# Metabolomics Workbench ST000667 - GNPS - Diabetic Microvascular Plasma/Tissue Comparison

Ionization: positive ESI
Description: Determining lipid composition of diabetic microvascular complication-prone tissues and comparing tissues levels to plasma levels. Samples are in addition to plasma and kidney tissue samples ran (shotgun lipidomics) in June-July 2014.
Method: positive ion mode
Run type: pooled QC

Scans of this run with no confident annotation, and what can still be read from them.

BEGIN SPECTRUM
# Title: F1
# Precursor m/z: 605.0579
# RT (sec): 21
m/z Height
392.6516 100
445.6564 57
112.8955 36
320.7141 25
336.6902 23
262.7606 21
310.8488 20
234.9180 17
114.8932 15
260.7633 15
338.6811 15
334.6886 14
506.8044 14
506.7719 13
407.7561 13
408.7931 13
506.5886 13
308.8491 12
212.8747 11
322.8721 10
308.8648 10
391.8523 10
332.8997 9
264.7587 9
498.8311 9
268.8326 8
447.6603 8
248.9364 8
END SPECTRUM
Likely inorganic or metal-containing ion. (p = 0.80)

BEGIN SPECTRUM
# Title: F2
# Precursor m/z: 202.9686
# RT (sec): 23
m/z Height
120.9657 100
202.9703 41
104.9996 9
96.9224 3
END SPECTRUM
Likely salt cluster ion: C2H6O6PNa2+. (p = 0.97)

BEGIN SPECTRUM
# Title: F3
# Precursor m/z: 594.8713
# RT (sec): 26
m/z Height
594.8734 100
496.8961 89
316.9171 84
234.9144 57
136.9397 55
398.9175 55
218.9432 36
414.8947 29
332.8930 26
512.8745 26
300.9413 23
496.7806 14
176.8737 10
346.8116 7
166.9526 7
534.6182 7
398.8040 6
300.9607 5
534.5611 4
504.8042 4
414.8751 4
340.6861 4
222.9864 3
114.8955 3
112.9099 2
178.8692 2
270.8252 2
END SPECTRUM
Likely inorganic or metal-containing ion. (p = 0.80)

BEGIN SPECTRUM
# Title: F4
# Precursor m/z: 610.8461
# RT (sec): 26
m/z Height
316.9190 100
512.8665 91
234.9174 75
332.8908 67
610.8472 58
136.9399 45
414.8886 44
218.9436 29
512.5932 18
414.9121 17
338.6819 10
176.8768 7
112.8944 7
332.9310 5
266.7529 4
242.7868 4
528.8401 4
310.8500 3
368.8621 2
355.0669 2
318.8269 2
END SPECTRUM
Likely inorganic or metal-containing ion. (p = 0.80)

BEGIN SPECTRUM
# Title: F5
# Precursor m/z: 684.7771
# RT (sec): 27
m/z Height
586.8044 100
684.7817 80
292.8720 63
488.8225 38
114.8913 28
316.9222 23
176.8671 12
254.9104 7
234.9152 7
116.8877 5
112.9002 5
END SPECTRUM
Likely inorganic or metal-containing ion. (p = 0.80)

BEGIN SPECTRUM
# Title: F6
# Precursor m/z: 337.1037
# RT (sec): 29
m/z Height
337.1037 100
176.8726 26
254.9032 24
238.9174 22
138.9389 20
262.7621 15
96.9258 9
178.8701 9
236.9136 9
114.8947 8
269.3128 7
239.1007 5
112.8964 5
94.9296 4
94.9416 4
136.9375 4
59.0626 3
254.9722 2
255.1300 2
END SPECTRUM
Tentative composition C18H18NaO5+. Another ion of the same compound would help confirm this.

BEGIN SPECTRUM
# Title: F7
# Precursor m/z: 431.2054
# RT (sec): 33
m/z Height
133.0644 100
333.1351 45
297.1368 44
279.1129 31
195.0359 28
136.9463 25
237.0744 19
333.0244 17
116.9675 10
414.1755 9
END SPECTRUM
Tentative composition C24H31O7+. Another ion of the same compound would help confirm this.

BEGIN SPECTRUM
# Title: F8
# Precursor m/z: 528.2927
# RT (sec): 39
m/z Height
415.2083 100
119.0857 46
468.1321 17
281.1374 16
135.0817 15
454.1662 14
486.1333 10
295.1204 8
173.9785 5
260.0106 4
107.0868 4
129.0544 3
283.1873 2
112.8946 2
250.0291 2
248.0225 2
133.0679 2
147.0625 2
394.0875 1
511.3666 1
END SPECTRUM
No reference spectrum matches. Formula: undetermined. By mass alone: 135.0817 C9H11O+, 119.0857 C9H11+.

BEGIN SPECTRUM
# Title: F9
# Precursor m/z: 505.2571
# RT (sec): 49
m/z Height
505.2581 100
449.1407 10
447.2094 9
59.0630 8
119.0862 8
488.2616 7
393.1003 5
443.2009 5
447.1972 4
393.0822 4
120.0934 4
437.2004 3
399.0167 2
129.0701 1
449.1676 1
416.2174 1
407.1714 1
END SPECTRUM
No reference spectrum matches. Formula: undetermined. Mass differences fit C5H8 to 437.2004. By mass alone: 129.0701 C10H9+, 119.0862 C9H11+.

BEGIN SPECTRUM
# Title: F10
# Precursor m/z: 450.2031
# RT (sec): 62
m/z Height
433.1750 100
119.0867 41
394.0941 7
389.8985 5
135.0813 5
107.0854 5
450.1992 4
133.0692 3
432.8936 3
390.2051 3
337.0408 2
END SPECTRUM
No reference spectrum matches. Tentative formulas, best first: C23H30F2N3O2S+ (score 0.15, explains 75%); C25H28N3O5+ (score 0.10, explains 69%). By mass alone: 135.0813 C9H11O+, 119.0867 C9H11+.

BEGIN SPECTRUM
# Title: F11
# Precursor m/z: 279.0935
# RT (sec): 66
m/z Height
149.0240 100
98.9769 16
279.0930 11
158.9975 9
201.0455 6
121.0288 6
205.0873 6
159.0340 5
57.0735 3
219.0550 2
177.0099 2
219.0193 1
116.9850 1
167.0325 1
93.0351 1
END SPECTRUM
Ion formula C18H16OP+; adduct and structure open. Much of the strong signal is not assigned to this ion.

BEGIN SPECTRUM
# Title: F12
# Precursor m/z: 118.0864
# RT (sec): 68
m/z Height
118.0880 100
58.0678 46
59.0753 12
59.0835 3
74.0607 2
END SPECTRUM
Tentative composition C5H12NO2+.

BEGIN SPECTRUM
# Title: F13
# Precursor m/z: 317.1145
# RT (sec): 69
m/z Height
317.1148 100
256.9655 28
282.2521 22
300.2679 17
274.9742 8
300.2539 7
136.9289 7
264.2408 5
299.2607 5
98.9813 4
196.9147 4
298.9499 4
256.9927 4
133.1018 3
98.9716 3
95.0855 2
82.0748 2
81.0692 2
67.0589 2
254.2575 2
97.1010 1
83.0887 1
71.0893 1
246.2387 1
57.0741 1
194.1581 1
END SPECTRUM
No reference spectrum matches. Formula: undetermined. By mass alone: 133.1018 C10H13+, 97.1010 C7H13+, 95.0855 C7H11+.

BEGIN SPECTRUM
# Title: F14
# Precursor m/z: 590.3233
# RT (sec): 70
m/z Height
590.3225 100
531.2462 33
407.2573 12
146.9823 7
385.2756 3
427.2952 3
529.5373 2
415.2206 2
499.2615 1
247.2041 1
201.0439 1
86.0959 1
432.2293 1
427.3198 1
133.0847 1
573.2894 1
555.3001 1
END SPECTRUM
Fragment formulas: 531.2462 C27H41NaO7P+, 146.9823 C2H5NaO4P+. A weak lead: LPC 22:6, C30H50NO7P, [M+Na]+. (p = 0.63)

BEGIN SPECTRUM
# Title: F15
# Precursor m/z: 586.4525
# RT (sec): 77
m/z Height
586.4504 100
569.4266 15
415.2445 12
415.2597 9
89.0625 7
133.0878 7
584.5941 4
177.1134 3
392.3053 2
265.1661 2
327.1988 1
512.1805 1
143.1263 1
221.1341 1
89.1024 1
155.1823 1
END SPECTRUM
Ion formula C29H64NO10+; adduct and structure open. A better scan would help confirm this.

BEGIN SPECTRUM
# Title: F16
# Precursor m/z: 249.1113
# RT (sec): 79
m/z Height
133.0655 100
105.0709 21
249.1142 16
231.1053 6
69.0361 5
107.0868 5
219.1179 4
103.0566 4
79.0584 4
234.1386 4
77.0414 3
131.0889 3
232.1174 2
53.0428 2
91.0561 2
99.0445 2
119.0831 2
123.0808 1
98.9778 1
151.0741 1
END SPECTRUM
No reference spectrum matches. Tentative formulas, best first: C14H17O4+ (score 0.88, explains 45%). Top candidate: [M+H]+ of C14H16O4. Under C14H17O4+: fragment formulas: 133.0655 C9H9O+, 107.0868 C8H11+, 105.0709 C8H9+.

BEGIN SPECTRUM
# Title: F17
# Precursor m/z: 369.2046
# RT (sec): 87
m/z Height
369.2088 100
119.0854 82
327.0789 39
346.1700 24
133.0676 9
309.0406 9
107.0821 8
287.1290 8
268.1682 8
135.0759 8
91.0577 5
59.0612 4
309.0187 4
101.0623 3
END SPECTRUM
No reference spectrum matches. Formula: undetermined. By mass alone: 119.0854 C9H11+, 59.0612 C2H7N2+.

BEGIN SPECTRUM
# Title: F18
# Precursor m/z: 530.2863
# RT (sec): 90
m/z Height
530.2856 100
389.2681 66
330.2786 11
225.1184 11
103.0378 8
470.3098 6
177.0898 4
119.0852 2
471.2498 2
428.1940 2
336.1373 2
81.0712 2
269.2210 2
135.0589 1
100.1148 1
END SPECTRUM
Main product ions: 389.2681 C24H37O4+, 330.2786 C22H36NO+. Tentative composition C26H45NO8P+.

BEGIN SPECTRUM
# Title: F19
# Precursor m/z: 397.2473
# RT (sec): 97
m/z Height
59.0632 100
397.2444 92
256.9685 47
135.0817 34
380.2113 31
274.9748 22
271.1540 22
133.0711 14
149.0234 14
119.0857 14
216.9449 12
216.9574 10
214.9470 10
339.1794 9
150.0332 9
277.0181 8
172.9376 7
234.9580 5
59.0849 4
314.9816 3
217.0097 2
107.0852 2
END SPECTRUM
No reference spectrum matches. Formula: undetermined. By mass alone: 135.0817 C9H11O+, 119.0857 C9H11+.
